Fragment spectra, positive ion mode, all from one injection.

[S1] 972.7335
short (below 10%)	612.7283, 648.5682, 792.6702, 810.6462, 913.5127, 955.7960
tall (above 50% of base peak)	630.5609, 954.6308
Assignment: Ion formula probably C54H102NO13+. This scan alone may not settle the call. Much of the strong signal is not assigned to this ion. Eluted at 1380 s.

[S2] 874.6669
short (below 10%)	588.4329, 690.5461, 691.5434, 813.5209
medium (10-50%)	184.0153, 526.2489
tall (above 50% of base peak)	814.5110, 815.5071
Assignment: Ion formula probably C52H93NO7P+. This scan alone may not settle the call. Much of the strong signal is not assigned to this ion. Eluted at 1373 s.

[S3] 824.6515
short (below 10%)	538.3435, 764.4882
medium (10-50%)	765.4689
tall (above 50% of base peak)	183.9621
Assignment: Ion formula probably C48H91NO7P+. This scan alone may not settle the call. Eluted at 1375 s.

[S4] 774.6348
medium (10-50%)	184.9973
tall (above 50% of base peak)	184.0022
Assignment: Ion formula probably C44H89NO7P+. Eluted at 1378 s.

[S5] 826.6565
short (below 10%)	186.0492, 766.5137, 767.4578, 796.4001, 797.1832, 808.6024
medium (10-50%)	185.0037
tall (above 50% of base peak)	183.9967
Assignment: Ion formula probably C48H91NO7P+. The selected precursor is its M+2 isotope peak. Eluted at 1377 s.

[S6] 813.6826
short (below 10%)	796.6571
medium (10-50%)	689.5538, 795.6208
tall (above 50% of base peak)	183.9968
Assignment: Ion formula probably C47H94N2O6P+. This scan alone may not settle the call. Much of the strong signal is not assigned to this ion. Eluted at 1378 s.

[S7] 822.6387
short (below 10%)	124.9999, 599.5965, 617.6052, 762.5786
medium (10-50%)	146.9819, 638.5853 [C43H76NO2+ (C5H13O5P lost)], 763.5817
tall (above 50% of base peak)	184.0734 [C5H15NO4P+], 639.5882 [C47H75+ (CH14NO7P lost)]
Assignment: Tentatively the lipid PC O-40:5 (C48H88NO7P, [M+H]+). (p = 0.56). Eluted at 1368 s.

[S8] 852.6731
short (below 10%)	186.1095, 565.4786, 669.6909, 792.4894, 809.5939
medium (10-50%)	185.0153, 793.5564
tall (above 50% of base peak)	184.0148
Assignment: Tentatively the lipid PC 42:3 (C50H94NO8P, [M+H-H2O]+). The selected precursor is its M+2 isotope peak. (p = 0.60). Eluted at 1373 s.

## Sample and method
Organism: Homo sapiens
Acquired on: LTQ Velos ETD
Sample: method: LC-MS/MS lipidomics positive mode; material: blood plasma; clinical group: undiagnosed disease network participant (proband or relative)
Dataset: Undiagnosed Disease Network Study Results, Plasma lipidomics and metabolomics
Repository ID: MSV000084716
